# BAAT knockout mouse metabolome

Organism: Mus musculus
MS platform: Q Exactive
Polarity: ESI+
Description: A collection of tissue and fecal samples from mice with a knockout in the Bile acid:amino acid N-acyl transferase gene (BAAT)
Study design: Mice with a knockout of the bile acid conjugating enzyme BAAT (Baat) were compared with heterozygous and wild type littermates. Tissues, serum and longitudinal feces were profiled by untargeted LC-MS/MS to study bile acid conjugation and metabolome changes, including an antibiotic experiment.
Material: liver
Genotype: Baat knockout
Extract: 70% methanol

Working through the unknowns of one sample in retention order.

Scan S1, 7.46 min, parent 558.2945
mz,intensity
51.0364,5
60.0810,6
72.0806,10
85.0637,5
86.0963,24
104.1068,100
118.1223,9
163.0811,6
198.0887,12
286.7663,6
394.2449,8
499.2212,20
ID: Tentatively the lipid LPC 18:2 (C26H50NO7P, [M+K]+). Estimated probability 0.56.
Peaks:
  m/z 499.2212 C23H41KO7P+
  m/z 118.1223 C6H16NO+
  m/z 104.1068 C5H14NO+
  m/z 86.0963 C5H12N+
  m/z 72.0806 C4H10N+
  m/z 60.0810 C3H10N+

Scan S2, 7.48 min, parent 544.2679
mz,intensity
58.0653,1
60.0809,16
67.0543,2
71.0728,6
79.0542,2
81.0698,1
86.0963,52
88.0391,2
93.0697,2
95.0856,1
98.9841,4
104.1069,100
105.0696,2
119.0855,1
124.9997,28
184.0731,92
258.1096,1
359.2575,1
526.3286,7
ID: Fragments with one fitting formula: 104.1069 C5H14NO+, 86.0963 C5H12N+, 60.0809 C3H10N+. Commonly read as 104.1069 (choline), though other structures fit. Candidate ion formulas, none certain: C26H43NO9P+ (score 0.16, explains 95%). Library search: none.

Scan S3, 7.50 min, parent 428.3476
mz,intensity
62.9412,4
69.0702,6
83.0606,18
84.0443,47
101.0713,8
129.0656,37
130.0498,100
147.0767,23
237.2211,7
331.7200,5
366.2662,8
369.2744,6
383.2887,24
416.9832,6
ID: Tentatively the lipid FA 18:1 amide of glutamine (C23H42N2O4, [M+NH4]+). Estimated probability 0.57.
Peaks:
  m/z 383.2887 C21H39N2O4+
  m/z 369.2744 C20H37N2O4+
  m/z 237.2211 C16H29O+
  m/z 147.0767 C5H11N2O3+
  m/z 130.0498 C5H8NO3+
  m/z 129.0656 C5H9N2O2+
  m/z 101.0713 C4H9N2O+
  m/z 84.0443 C4H6NO+
  m/z 83.0606 C4H7N2+
  m/z 69.0702 C5H9+

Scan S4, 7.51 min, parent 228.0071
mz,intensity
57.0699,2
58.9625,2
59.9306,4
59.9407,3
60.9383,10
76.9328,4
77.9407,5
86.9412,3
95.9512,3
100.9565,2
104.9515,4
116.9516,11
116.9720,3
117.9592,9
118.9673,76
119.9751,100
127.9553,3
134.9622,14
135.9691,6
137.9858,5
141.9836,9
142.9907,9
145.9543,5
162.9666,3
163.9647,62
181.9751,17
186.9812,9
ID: Likely inorganic or metal-containing ion. Estimated probability 0.80.

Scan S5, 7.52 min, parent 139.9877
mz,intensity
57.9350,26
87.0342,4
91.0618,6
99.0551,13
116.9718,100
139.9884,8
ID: Likely inorganic or metal-containing ion. Estimated probability 0.80.

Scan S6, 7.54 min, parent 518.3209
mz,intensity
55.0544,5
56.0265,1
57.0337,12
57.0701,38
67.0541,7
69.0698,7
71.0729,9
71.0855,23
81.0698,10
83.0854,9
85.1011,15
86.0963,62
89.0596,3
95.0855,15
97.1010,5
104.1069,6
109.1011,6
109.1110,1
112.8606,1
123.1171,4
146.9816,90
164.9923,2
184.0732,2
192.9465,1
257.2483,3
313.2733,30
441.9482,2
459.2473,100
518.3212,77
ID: Likely the lipid LPC 16:0 (C24H50NO7P, [M+Na]+). Estimated probability 0.73.
Peaks:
  m/z 518.3212 precursor
  m/z 459.2473 C21H41NaO7P+
  m/z 313.2733 C19H37O3+
  m/z 146.9816 C2H5NaO4P+
  m/z 109.1011 C8H13+
  m/z 104.1069 C5H14NO+
  m/z 97.1010 C7H13+
  m/z 95.0855 C7H11+
  m/z 86.0963 C5H12N+
  m/z 85.1011 C6H13+
  m/z 83.0854 C6H11+
  m/z 81.0698 C6H9+
  m/z 71.0855 C5H11+
  m/z 69.0698 C5H9+
  m/z 67.0541 C5H7+
  m/z 57.0701 C4H9+
  m/z 57.0337 C3H5O+
  m/z 55.0544 C4H7+

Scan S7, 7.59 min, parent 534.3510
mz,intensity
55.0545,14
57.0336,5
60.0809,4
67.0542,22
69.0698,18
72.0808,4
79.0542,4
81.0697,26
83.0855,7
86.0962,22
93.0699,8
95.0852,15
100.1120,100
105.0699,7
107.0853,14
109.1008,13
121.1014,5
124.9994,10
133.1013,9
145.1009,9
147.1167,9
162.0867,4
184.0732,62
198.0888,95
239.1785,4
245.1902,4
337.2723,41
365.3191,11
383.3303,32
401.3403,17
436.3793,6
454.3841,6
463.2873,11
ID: Likely formula C25H54NO7P ([M+Na]+, ion C25H54NNaO7P+). Likely class: Glycerophospholipids. Another ion of the same compound would help confirm this. Estimated probability 0.79.
Peaks:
  m/z 454.3841 C25H53NNaO4+
  m/z 365.3191 C20H46O3P+
  m/z 337.2723 C19H38NaO3+
  m/z 245.1902 C17H25O+
  m/z 239.1785 C18H23+
  m/z 147.1167 C11H15+
  m/z 145.1009 C11H13+
  m/z 133.1013 C10H13+
  m/z 121.1014 C9H13+
  m/z 109.1008 C8H13+
  m/z 107.0853 C8H11+
  m/z 105.0699 C8H9+
  m/z 100.1120 C6H14N+
  m/z 95.0852 C7H11+
  m/z 93.0699 C7H9+
  m/z 86.0962 C5H12N+
  m/z 83.0855 C6H11+
  m/z 81.0697 C6H9+
  m/z 79.0542 C6H7+
  m/z 72.0808 C4H10N+
  m/z 69.0698 C5H9+
  m/z 67.0542 C5H7+
  m/z 60.0809 C3H10N+
  m/z 57.0336 C3H5O+
  m/z 55.0545 C4H7+

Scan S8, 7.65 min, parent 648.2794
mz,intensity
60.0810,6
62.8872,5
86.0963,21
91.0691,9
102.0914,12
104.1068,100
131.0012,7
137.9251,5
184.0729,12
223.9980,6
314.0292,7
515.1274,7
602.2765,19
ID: Candidate ion formulas, none certain: C36H42NO10+ (score 0.71, explains 72%). The first would be C36H41NO10 as [M+H]+. Under C36H42NO10+: assigned ions: 602.2765 C35H40NO8+, 314.0292 C15H8NO7+, 104.1068 C5H14NO+, 102.0914 C5H12NO+, 86.0963 C5H12N+, 60.0810 C3H10N+. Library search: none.

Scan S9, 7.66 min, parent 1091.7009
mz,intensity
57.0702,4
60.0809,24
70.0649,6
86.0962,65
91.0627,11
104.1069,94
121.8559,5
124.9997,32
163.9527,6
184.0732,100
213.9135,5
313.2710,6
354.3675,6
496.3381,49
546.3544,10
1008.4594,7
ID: Tentatively the lipid LPC 20:3 (C28H52NO7P, [2M+H]+). Another ion of the same compound would help confirm this. Estimated probability 0.68.
Peaks:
  m/z 496.3381 C24H51NO7P+
  m/z 184.0732 C5H15NO4P+
  m/z 124.9997 C2H6O4P+
  m/z 104.1069 C5H14NO+
  m/z 86.0962 C5H12N+
  m/z 70.0649 C4H8N+
  m/z 60.0809 C3H10N+
  m/z 57.0702 C4H9+

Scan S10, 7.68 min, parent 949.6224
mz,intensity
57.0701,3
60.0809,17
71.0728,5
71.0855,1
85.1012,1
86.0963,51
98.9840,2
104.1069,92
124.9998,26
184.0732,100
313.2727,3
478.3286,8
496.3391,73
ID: Fragments with one fitting formula: 104.1069 C5H14NO+, 86.0963 C5H12N+, 60.0809 C3H10N+. Commonly read as 104.1069 (choline), though other structures fit. Formula: undetermined. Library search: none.

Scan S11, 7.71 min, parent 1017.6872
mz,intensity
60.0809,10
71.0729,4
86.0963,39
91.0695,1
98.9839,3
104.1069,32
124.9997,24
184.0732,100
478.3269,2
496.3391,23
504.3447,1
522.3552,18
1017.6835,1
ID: Fragments with one fitting formula: 104.1069 C5H14NO+, 86.0963 C5H12N+, 60.0809 C3H10N+. Commonly read as 104.1069 (choline), though other structures fit. Formula: undetermined. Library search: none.

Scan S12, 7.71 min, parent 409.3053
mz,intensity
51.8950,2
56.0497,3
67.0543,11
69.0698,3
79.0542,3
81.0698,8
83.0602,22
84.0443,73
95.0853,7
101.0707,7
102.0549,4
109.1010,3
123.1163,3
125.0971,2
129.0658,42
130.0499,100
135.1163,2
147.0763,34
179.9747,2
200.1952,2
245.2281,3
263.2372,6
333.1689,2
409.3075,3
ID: Tentatively the lipid FA 18:2 amide of glutamine (C23H40N2O4, [M+H]+). Estimated probability 0.55.
Peaks:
  m/z 409.3075 precursor
  m/z 263.2372 C18H31O+
  m/z 147.0763 C5H11N2O3+
  m/z 130.0499 C5H8NO3+
  m/z 129.0658 C5H9N2O2+
  m/z 102.0549 C4H8NO2+
  m/z 101.0707 C4H9N2O+
  m/z 95.0853 C7H11+
  m/z 84.0443 C4H6NO+
  m/z 83.0602 C4H7N2+
  m/z 81.0698 C6H9+
  m/z 67.0543 C5H7+

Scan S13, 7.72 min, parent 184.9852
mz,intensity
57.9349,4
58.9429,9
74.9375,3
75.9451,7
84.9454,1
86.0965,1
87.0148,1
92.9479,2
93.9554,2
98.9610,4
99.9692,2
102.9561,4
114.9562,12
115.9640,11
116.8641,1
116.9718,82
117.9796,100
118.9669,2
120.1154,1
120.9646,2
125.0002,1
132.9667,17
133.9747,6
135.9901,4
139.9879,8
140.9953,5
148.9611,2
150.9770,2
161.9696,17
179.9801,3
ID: Likely inorganic or metal-containing ion. Estimated probability 0.80.

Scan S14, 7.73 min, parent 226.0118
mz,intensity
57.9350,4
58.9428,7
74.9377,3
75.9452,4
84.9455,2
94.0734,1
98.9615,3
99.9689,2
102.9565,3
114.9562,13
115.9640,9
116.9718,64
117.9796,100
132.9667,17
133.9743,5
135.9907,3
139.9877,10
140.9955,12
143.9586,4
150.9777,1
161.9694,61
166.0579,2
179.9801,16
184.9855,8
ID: Likely inorganic or metal-containing ion. Estimated probability 0.80.

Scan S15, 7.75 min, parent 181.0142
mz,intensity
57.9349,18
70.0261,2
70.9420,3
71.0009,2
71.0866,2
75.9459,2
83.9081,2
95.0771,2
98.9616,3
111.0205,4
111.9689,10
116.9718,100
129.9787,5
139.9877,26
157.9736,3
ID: Likely inorganic or metal-containing ion. Estimated probability 0.80.

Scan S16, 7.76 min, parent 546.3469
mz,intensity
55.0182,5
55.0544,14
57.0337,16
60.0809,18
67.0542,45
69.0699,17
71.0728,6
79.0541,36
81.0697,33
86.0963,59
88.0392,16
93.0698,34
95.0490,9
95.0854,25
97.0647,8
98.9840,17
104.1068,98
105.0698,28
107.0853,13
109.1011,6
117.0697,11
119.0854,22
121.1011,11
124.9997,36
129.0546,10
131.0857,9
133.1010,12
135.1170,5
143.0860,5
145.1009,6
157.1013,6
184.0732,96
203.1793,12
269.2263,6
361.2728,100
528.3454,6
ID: Fragments with one fitting formula: 157.1013 C12H13+, 145.1009 C11H13+, 133.1010 C10H13+, 131.0857 C10H11+, 129.0546 C6H9O3+, 121.1011 C9H13+, 119.0854 C9H11+, 117.0697 C9H9+, 109.1011 C8H13+, 107.0853 C8H11+, 105.0698 C8H9+, 104.1068 C5H14NO+, 97.0647 C6H9O+, 95.0854 C7H11+, 95.0490 C6H7O+, 93.0698 C7H9+, 88.0392 C3H6NO2+, 86.0963 C5H12N+, 81.0697 C6H9+, 79.0541 C6H7+, 69.0699 C5H9+, 67.0542 C5H7+, 60.0809 C3H10N+, 57.0337 C3H5O+, 55.0544 C4H7+. Commonly read as 104.1068 (choline), though other structures fit. Candidate ion formulas, none certain: C28H54NO5P2+ (score 0.20, explains 100%). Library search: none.
